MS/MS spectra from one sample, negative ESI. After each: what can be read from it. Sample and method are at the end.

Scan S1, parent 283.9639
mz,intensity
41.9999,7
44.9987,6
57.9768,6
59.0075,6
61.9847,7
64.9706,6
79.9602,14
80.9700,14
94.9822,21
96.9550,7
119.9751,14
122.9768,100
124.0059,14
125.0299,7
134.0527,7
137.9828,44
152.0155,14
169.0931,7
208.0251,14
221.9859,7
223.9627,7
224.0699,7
Unassigned. The spectrum may be mixed. RT = 2.3 min

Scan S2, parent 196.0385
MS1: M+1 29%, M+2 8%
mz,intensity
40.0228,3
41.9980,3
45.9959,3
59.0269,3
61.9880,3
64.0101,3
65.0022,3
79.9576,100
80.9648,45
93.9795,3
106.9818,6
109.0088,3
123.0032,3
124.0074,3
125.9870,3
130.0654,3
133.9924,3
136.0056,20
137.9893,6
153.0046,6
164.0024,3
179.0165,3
No confident match or formula. RT = 2.4 min

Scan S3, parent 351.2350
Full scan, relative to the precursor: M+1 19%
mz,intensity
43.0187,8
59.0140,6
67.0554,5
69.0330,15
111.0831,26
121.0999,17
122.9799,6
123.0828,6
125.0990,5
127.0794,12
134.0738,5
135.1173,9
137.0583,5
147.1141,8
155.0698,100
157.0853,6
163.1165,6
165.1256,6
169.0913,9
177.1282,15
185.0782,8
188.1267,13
Fragments with one fitting formula: 147.1141 C6H15N2O2-, 59.0140 C2H3O2-, 43.0187 C2H3O-. RT = 2.0 min

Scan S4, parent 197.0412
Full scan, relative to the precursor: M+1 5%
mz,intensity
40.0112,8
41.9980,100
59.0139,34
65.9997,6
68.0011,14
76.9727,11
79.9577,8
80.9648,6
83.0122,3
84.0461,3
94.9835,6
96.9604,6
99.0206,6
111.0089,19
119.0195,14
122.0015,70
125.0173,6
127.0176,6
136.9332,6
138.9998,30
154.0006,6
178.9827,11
Precursor loses C5H7NO3 to 68.0011. Fragments with one fitting formula: 59.0139 C2H3O2-. RT = 2.2 min

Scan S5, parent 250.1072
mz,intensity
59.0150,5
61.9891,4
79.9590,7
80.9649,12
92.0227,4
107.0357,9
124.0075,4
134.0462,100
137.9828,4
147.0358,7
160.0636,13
Best ion formula, uncertain: C13H16NO4-. Another ion of the same compound would help confirm this. Confidence 0.73. RT = 2.3 min.
Assigned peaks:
  160.0636 C6H10NO4- (C7H6 lost)
  134.0462 C4H8NO4-
  107.0357 C3H7O4-
  59.0150 C2H3O2-

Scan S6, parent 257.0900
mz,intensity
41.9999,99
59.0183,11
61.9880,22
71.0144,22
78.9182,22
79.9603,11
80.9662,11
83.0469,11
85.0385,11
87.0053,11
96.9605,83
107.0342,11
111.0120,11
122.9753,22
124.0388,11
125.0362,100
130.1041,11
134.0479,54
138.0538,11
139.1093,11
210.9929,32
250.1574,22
Fragments with one fitting formula: 107.0342 C3H7O4-, 71.0144 C3H3O2-. RT = 2.3 min

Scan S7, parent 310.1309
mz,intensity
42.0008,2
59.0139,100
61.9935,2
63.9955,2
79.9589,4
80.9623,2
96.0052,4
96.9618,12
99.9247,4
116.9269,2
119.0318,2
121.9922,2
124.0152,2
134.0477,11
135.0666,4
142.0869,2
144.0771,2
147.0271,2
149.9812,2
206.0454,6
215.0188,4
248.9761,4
C15H20NO6-; most likely C15H21NO6 as [M-H]-. No structure assigned. This scan alone may not settle the call. Confidence 0.78. RT = 2.2 min.
Assigned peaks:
  206.0454 C10H8NO4-
  135.0666 C5H11O4-
  134.0477 C4H8NO4-
  59.0139 C2H3O2-

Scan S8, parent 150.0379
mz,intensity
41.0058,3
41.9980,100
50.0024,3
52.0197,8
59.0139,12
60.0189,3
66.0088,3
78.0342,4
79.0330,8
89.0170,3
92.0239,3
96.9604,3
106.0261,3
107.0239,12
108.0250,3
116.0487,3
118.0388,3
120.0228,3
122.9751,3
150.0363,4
Fragments with one fitting formula: 52.0197 C3H2N-. RT = 2.4 min

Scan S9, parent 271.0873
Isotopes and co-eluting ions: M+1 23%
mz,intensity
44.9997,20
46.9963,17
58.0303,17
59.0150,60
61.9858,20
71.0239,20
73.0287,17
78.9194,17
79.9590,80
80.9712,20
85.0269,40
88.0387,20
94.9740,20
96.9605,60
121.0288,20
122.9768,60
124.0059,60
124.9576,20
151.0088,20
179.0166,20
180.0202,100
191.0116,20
Fragments with one fitting formula: 73.0287 C3H5O2-, 59.0150 C2H3O2-, 58.0303 C2H4NO-. RT = 2.3 min

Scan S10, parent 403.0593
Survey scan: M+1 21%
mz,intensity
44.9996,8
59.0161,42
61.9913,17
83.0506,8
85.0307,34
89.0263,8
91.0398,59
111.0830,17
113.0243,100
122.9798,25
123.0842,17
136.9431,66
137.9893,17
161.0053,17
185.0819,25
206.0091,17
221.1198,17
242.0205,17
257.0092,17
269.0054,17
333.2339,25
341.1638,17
Fragments with one fitting formula: 91.0398 C3H7O3-, 85.0307 C4H5O2-. RT = 2.4 min

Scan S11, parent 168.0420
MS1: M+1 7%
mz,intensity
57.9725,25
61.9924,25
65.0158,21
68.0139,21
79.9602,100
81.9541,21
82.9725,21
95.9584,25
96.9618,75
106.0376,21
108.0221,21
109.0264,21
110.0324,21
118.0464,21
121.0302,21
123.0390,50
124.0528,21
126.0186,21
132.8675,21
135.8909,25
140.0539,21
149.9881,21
Precursor loses CO2 to 124.0528, C2H4O2 to 108.0221. Fragments with one fitting formula: 68.0139 C3H2NO-. RT = 2.4 min

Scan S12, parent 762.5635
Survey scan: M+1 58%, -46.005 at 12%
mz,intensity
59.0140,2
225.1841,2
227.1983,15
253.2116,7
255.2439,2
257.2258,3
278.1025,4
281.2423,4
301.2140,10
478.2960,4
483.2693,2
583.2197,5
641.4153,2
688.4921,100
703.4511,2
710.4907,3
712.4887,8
Best ion formula, uncertain: C41H81NO9P-. Confidence 0.82. RT = 2.1 min.
Assigned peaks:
  688.4921 C37H71NO8P- (C4H10O lost)

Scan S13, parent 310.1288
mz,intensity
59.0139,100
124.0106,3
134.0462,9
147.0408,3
C15H20NO6-; most likely C15H21NO6 as [M-H]-. No structure assigned. Confidence 0.85. RT = 2.3 min.
Assigned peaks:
  134.0462 C4H8NO4-
  59.0139 C2H3O2-

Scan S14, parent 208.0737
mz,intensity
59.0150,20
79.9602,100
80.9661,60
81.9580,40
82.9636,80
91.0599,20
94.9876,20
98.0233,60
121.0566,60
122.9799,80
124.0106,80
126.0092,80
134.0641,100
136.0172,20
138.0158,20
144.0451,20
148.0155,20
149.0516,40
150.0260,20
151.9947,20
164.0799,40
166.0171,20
Fragments with one fitting formula: 59.0150 C2H3O2-. RT = 2.1 min

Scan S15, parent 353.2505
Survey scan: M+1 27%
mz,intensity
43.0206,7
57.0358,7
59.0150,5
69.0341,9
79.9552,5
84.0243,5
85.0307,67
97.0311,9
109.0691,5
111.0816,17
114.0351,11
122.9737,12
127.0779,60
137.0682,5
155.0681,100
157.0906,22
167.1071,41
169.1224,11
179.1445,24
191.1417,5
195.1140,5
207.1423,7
Fragments with one fitting formula: 85.0307 C4H5O2-, 59.0150 C2H3O2-, 57.0358 C3H5O-, 43.0206 C2H3O-. RT = 2.2 min

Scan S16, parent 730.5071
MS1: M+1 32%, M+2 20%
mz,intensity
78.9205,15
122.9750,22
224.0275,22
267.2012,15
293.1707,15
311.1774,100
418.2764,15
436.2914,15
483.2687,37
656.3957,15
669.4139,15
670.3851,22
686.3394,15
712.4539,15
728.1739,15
Ranked ion formulas (unconfirmed): C39H73NO9P- (score 0.13, explains 60%). RT = 2.4 min

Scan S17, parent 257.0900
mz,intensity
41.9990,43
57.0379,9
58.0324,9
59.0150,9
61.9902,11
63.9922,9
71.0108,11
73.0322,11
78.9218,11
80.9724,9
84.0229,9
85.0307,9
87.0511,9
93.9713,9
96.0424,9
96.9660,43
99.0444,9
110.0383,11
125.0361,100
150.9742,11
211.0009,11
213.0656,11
Fragments with one fitting formula: 85.0307 C4H5O2-, 59.0150 C2H3O2-. RT = 2.3 min

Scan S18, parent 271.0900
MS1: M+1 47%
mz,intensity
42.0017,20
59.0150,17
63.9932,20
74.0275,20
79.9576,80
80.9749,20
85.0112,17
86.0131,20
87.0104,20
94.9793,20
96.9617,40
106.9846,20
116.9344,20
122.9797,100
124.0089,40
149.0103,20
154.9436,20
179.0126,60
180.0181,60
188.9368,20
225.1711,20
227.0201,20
Fragments with one fitting formula: 59.0150 C2H3O2-. RT = 2.4 min

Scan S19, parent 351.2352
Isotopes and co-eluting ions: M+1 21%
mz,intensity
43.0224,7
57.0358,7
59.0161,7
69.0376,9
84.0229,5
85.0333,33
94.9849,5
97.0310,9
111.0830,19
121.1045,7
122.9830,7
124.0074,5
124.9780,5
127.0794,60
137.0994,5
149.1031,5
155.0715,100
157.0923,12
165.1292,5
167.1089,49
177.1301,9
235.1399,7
Fragments with one fitting formula: 121.1045 C9H13-, 57.0358 C3H5O-. RT = 2.3 min

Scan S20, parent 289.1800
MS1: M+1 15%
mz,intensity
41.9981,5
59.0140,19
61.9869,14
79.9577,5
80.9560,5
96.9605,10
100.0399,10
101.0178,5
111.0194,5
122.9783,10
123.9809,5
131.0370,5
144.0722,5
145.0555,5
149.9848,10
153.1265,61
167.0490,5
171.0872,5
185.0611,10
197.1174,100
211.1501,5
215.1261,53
Best ion formula, uncertain: C18H25O3-. Much of the strong signal is not assigned to this ion. RT = 2.3 min

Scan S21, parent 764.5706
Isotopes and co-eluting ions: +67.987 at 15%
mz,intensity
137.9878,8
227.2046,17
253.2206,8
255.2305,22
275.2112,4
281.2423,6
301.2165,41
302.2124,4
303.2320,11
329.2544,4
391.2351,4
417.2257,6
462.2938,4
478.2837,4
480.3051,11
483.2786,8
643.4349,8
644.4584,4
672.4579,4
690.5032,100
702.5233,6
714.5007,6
Tentatively the lipid PC O-32:1 (C40H80NO7P, [M+HCOO]-). What was isolated is the M+2 isotope of that ion. Confidence 0.65. RT = 2.2 min

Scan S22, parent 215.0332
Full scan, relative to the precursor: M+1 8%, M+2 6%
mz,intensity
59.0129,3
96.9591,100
Reads as inorganic or metal-containing ion. Confidence 0.80. RT = 2.3 min

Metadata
Organism or sample type: Haliotis discus hannai
Mass spectrometer: ABI Sciex 5600 TripleTOF
Method: negative ion mode, HILIC
Acclimation: 30 °C for 62 days
Material: hepatopancreas
Treatment: 31 °C acute heat for 3 hours
Sample: chromatography: HILIC; Acquity UPLC BEH Amide (100 x 2.1mm, 1.7µm); heat exposure: group H exposure to 31°C for 3hours
Title: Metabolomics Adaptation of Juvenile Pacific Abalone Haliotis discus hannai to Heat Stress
